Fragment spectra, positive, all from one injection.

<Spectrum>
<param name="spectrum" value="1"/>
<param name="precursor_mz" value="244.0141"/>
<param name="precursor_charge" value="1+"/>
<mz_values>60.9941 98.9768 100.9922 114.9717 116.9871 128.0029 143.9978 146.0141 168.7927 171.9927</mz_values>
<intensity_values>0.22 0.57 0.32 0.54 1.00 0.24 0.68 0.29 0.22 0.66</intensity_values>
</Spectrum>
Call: Likely iron adduct ion: FeC7H12N2O4+. Estimated probability 0.89. RT 584 s. Energy setting: 35.

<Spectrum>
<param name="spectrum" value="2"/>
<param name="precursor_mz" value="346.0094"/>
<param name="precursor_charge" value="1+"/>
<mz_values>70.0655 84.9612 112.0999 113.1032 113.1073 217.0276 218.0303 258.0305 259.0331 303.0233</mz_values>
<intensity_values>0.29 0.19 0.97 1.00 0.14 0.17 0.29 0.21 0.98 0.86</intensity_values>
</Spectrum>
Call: Likely iron adduct ion: FeC10H14N2O8+. This scan alone may not settle the call. Estimated probability 0.81. RT 586 s. Energy setting: 35.

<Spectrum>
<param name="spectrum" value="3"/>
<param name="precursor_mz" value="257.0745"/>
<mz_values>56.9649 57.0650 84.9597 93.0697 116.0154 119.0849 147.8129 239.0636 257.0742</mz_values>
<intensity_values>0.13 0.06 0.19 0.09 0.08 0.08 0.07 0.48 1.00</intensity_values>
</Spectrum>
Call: Mass differences fit H2O to 239.0636. Ion formula C8H14N2NaO6+; adduct and structure open. This ion alone may not settle the call. RT 580 s. Energy setting: 35.

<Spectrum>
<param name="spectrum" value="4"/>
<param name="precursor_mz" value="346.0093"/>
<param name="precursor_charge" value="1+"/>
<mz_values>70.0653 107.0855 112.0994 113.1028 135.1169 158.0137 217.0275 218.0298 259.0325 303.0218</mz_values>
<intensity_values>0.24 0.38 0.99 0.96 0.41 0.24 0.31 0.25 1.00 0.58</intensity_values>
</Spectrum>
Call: Likely iron adduct ion: FeC10H14N2O8+. This scan alone may not settle the call. Estimated probability 0.81. RT 593 s. Energy setting: 35.

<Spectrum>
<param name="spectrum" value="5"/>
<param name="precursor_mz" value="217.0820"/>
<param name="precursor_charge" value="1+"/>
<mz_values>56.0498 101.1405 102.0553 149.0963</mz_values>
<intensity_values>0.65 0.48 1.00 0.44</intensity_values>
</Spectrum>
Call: Peaks explained: 102.0553 C4H8NO2+, 56.0498 C3H6N+. Best ion formula, uncertain: C8H13N2O5+. Class: Carboxylic acids and derivatives. Estimated probability 0.89. RT 593 s. Energy setting: 35.

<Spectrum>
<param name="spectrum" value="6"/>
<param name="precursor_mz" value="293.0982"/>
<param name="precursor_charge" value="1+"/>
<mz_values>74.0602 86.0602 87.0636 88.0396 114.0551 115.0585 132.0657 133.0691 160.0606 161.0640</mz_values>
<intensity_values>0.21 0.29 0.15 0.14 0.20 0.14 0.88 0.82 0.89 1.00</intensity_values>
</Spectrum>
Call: [M+H]+ of C10H16N2O8, probably EDTA, O=C(O)CN(CCN(CC(=O)O)CC(=O)O)CC(=O)O. Class: Carboxylic acids and derivatives. Estimated probability 0.90. RT 591 s. Energy setting: 35.
Ranked candidates for C10H16N2O8 [M+H]+: EDTA, O=C(O)CN(CCN(CC(=O)O)CC(=O)O)CC(=O)O 0.90; something else 0.10

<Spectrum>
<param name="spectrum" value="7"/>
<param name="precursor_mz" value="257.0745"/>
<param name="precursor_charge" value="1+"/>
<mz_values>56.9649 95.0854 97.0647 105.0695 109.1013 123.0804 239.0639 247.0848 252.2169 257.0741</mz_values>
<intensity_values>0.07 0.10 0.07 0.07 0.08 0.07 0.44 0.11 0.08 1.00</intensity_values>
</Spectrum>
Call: Mass differences fit H2O to 239.0639. [M+Na]+ of C8H14N2O6; best candidate, uncertain: Ethylenediaminetriacetic acid, O=C(O)CNCCN(CC(=O)O)CC(=O)O. Class: Carboxylic acids and derivatives. This ion alone may not settle the call. Estimated probability 0.56. RT 587 s. Energy setting: 35.

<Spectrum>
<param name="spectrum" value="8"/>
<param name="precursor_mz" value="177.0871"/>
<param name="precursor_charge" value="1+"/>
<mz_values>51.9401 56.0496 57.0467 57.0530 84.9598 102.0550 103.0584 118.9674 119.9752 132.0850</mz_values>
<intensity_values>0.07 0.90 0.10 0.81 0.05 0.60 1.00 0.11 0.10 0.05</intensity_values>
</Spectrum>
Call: Mass differences fit C2H5NO2 to 102.0550. Main product ions: 102.0550 C4H8NO2+, 56.0496 C3H6N+. Ion formula C6H13N2O4+; adduct and structure open. Some main peaks are unassigned, so the spectrum may be mixed. RT 586 s. Energy setting: 35.

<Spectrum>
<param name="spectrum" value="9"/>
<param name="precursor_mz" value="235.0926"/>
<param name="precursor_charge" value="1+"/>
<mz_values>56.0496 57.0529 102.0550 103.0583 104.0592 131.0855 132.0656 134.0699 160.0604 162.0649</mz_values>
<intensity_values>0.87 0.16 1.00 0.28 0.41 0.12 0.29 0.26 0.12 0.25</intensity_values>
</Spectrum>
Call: Mass differences fit C2H5NO2 to 160.0604. Fragments: 132.0656 C5H10NO3+, 102.0550 C4H8NO2+, 56.0496 C3H6N+. [M+H]+ of C8H14N2O6; best candidate, uncertain: Ethylenediaminetriacetic acid, O=C(O)CNCCN(CC(=O)O)CC(=O)O. Class: Carboxylic acids and derivatives. Estimated probability 0.61. RT 587 s. Energy setting: 35.
Ranked candidates for C8H14N2O6 [M+H]+: Ethylenediaminetriacetic acid, O=C(O)CNCCN(CC(=O)O)CC(=O)O 0.61; something else 0.39

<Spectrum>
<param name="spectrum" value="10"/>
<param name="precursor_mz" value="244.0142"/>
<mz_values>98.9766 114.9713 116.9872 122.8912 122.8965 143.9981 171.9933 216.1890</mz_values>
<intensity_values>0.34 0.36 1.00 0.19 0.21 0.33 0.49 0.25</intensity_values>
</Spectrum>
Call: Likely inorganic or metal-containing ion. Estimated probability 0.80. RT 589 s. Energy setting: 35.

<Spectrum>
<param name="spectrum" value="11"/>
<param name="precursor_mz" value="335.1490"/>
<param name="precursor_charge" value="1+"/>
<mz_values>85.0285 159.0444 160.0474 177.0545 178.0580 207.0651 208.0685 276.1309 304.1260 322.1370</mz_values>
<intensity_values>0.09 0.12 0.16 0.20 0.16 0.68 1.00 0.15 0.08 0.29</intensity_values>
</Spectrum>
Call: Ion formula C18H23O6+; adduct and structure open. This scan alone may not settle the call. Some main peaks are unassigned, so the spectrum may be mixed. RT 592 s. Energy setting: 35.

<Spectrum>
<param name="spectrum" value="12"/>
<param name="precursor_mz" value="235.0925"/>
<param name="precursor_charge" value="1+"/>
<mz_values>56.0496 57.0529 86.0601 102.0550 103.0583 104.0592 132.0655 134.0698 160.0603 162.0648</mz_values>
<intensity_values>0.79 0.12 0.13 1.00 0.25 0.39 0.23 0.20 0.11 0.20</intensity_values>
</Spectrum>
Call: Mass differences fit C2H5NO2 to 160.0603. Main product ions: 132.0655 C5H10NO3+, 102.0550 C4H8NO2+, 86.0601 C4H8NO+, 56.0496 C3H6N+. [M+H]+ of C8H14N2O6; best candidate, uncertain: Ethylenediaminetriacetic acid, O=C(O)CNCCN(CC(=O)O)CC(=O)O. Class: Carboxylic acids and derivatives. Estimated probability 0.61. RT 584 s. Energy setting: 35.
Ranked candidates for C8H14N2O6 [M+H]+: Ethylenediaminetriacetic acid, O=C(O)CNCCN(CC(=O)O)CC(=O)O 0.61; something else 0.39

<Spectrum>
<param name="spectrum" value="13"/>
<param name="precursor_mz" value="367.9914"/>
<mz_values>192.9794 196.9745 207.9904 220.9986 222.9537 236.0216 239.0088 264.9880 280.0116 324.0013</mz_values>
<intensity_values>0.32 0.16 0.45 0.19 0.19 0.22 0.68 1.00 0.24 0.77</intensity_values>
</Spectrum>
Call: Likely iron adduct ion: FeC9H14NO11+. Estimated probability 0.84. RT 588 s. Energy setting: 35.

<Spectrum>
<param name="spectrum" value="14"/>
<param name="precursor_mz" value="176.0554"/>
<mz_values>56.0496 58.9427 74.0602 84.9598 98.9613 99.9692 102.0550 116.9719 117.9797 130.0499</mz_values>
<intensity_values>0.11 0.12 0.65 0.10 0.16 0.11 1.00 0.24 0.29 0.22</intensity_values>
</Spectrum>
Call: Mass differences fit CH2O2 to 130.0499, C2H2O3 to 102.0550. Best ion formula, uncertain: C6H10NO5+. This spectrum alone may not be enough to confirm it. Estimated probability 0.84. RT 583 s. Energy setting: 35.

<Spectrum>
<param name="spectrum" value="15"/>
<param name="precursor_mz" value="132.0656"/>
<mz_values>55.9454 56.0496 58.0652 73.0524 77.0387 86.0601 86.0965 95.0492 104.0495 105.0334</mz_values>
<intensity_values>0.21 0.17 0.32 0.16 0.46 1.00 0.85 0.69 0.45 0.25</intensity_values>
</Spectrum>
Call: Mass differences fit CH2O2 to 86.0601, C2H2O3 to 58.0652. Main product ions: 86.0601 C4H8NO+, 58.0652 C3H8N+. Ion formula C5H10NO3+; adduct and structure open. May be an in-source fragment. The spectrum may be mixed. RT 592 s. Energy setting: 35.

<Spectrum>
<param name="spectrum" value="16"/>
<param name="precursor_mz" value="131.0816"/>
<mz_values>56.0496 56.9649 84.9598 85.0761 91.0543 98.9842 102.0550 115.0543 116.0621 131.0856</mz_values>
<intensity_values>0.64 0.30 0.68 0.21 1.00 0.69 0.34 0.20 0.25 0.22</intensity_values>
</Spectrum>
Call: Mass differences fit C2H5NO2 to 56.0496. Assigned ions: 102.0550 C4H8NO2+, 85.0761 C4H9N2+, 56.0496 C3H6N+. C5H11N2O2+; most likely C5H10N2O2 as [M+H]+. No structure assigned. Some main peaks are unassigned, so the spectrum may be mixed. The spectrum may be mixed. RT 583 s. Energy setting: 35.

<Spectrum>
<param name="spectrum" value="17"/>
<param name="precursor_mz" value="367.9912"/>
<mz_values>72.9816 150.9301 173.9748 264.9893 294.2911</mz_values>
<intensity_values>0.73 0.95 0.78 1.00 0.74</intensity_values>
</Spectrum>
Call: Likely iron adduct ion: FeC9H14NO11+. This scan alone may not settle the call. Estimated probability 0.82. RT 594 s. Energy setting: 35.

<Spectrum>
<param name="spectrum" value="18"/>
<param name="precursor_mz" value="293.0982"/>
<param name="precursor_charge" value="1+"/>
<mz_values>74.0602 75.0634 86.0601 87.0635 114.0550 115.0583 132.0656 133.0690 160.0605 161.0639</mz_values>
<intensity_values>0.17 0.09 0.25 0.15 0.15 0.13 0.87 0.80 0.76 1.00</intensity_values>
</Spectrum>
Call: Peaks explained: 160.0605 C6H10NO4+, 132.0656 C5H10NO3+. [M+H]+ of C10H16N2O8, probably EDTA, O=C(O)CN(CCN(CC(=O)O)CC(=O)O)CC(=O)O. Class: Carboxylic acids and derivatives. Estimated probability 0.90. RT 588 s. Energy setting: 35.
Ranked candidates for C10H16N2O8 [M+H]+: EDTA, O=C(O)CN(CCN(CC(=O)O)CC(=O)O)CC(=O)O 0.90; something else 0.10

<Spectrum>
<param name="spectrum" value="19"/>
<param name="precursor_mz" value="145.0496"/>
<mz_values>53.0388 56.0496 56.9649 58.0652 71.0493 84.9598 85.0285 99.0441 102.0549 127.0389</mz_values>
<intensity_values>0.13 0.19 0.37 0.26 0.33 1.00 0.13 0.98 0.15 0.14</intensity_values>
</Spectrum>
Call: Mass differences fit CH2O2 to 99.0441, C2H2O3 to 71.0493. Peaks explained: 127.0389 C6H7O3+, 99.0441 C5H7O2+, 85.0285 C4H5O2+, 71.0493 C4H7O+, 53.0388 C4H5+. Ion formula C6H9O4+; adduct and structure open. Some main peaks are unassigned, so the spectrum may be mixed. The spectrum may be mixed. RT 580 s. Energy setting: 35.

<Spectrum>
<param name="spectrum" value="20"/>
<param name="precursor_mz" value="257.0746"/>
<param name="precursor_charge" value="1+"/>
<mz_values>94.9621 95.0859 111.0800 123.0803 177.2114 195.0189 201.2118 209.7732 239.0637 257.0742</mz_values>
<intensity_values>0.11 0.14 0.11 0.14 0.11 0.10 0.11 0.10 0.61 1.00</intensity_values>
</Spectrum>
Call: Mass differences fit H2O to 239.0637. [M+Na]+ of C8H14N2O6; best candidate, uncertain: Ethylenediaminetriacetic acid, O=C(O)CNCCN(CC(=O)O)CC(=O)O. Class: Carboxylic acids and derivatives. This ion alone may not settle the call. Estimated probability 0.66. RT 590 s. Energy setting: 35.

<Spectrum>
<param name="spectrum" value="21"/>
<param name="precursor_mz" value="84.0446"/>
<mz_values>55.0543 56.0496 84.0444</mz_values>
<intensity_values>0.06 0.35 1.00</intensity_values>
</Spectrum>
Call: Mass differences fit CO to 56.0496. C4H6NO+; most likely C4H5NO as [M+H]+. No structure assigned. This scan alone may not settle the call. Estimated probability 0.75. RT 583 s. Energy setting: 35.

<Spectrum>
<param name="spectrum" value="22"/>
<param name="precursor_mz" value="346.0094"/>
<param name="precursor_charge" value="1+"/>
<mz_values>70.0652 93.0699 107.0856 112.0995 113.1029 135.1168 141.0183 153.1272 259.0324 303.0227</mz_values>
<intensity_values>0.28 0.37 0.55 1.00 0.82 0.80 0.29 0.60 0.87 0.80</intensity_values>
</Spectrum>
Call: Likely iron adduct ion: FeC10H14N2O8+. This scan alone may not settle the call. Estimated probability 0.81. RT 590 s. Energy setting: 35.

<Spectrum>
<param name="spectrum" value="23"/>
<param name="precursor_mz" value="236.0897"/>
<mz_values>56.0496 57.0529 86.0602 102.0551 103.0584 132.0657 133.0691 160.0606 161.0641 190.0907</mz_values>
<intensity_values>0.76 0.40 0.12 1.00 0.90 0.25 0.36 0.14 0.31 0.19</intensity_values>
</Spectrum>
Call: Low-mass fragments fit 160.0606 C6H10NO4+, 132.0657 C5H10NO3+, 102.0551 C4H8NO2+, 86.0602 C4H8NO+, 56.0496 C3H6N+. Formula: undetermined. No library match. The spectrum may be mixed. RT 589 s. Energy setting: 35.

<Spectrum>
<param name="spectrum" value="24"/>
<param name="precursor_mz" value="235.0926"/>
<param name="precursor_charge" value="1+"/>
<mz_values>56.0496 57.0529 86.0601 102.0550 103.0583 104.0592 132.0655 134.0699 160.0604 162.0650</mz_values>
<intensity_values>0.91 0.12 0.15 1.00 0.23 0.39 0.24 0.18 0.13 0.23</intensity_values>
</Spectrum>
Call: Mass differences fit C2H5NO2 to 160.0604. Fragments: 102.0550 C4H8NO2+, 56.0496 C3H6N+. [M+H]+ of C8H14N2O6; best candidate, uncertain: Ethylenediaminetriacetic acid, O=C(O)CNCCN(CC(=O)O)CC(=O)O. Class: Carboxylic acids and derivatives. Estimated probability 0.61. RT 581 s. Energy setting: 35.
Ranked candidates for C8H14N2O6 [M+H]+: Ethylenediaminetriacetic acid, O=C(O)CNCCN(CC(=O)O)CC(=O)O 0.61; something else 0.39

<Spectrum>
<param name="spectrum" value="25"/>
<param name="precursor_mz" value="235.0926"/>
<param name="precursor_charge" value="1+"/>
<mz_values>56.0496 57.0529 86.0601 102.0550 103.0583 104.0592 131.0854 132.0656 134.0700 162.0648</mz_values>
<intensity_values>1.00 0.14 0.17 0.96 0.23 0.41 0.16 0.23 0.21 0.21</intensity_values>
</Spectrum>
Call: Peaks explained: 102.0550 C4H8NO2+, 56.0496 C3H6N+. [M+H]+ of C8H14N2O6; best candidate, uncertain: Ethylenediaminetriacetic acid, O=C(O)CNCCN(CC(=O)O)CC(=O)O. Class: Carboxylic acids and derivatives. Estimated probability 0.60. RT 591 s. Energy setting: 35.
Ranked candidates for C8H14N2O6 [M+H]+: Ethylenediaminetriacetic acid, O=C(O)CNCCN(CC(=O)O)CC(=O)O 0.60; something else 0.40

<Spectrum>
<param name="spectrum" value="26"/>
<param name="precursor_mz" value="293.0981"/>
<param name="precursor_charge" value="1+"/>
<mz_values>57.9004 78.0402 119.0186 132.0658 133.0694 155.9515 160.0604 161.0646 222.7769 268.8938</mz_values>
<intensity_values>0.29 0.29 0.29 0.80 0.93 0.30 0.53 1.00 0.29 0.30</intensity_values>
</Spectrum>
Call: Fragments: 160.0604 C6H10NO4+, 132.0658 C5H10NO3+. Ion formula C10H17N2O8+; adduct and structure open. RT 594 s. Energy setting: 35.

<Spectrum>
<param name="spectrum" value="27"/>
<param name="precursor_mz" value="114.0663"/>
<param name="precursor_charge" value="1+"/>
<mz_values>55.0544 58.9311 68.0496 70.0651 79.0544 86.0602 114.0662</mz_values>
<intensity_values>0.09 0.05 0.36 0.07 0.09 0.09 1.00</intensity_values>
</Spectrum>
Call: C4H8N3O+; most likely C4H7N3O as [M+H]+. No structure assigned. RT 581 s. Energy setting: 35.

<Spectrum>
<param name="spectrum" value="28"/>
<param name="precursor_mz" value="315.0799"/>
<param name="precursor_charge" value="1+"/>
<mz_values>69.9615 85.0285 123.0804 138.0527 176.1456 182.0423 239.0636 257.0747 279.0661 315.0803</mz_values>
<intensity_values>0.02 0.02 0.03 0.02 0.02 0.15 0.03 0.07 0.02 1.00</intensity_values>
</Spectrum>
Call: Fragment formulas: 257.0747 C8H14N2NaO6+, 182.0423 C6H9NNaO4+. Likely EDTA, O=C(O)CN(CCN(CC(=O)O)CC(=O)O)CC(=O)O or a close isomer (C10H16N2O8, [M+Na]+). Class: Carboxylic acids and derivatives. Estimated probability 0.86. RT 584 s. Energy setting: 35.
Ranked candidates for C10H16N2O8 [M+Na]+: EDTA, O=C(O)CN(CCN(CC(=O)O)CC(=O)O)CC(=O)O 0.38; O=CC(O)N(CCN(CC(=O)O)CC(=O)O)CC(=O)O 0.06; something else 0.56

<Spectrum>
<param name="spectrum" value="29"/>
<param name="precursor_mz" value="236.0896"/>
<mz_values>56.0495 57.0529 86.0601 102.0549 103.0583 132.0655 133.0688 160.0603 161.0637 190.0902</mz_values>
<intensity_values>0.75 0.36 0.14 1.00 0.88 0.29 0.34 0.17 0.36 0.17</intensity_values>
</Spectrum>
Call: Low-mass fragments fit 160.0603 C6H10NO4+, 132.0655 C5H10NO3+, 102.0549 C4H8NO2+, 86.0601 C4H8NO+, 56.0495 C3H6N+. Formula: undetermined. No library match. The spectrum may be mixed. RT 593 s. Energy setting: 35.

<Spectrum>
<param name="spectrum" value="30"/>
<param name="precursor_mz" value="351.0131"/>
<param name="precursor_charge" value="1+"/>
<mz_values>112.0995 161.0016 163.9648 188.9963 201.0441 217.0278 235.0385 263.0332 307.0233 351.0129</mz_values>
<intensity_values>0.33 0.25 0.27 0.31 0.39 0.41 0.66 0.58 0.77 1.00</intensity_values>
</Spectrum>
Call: Mass differences fit CO2 to 307.0233. Ranked ion formulas (unconfirmed): C10H11N2O10S+, score 0.24. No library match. RT 585 s. Energy setting: 35.

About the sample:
Mass spectrometer: Thermo Orbitrap ID-X tribrid
This injection: run type: pooled QC; chromatography: Reversed phase; Thermo Accucore C18 (100 2.1mm, 2.6um); material: Blood (plasma)
Project: Metabolomics of COVID patients
